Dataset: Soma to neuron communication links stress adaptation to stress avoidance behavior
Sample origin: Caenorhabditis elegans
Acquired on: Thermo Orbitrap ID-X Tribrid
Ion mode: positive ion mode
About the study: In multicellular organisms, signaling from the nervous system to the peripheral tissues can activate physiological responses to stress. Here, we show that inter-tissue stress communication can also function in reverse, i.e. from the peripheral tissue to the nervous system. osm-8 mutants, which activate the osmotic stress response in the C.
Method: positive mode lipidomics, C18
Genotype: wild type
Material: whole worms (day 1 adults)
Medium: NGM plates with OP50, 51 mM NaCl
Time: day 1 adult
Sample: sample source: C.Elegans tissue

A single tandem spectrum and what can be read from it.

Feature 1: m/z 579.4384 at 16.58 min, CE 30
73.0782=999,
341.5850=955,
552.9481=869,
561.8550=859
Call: Composition C33H64KO5+; not identified further. Another ion of the same compound would help confirm this. Some main peaks are unassigned, so the spectrum may be mixed.
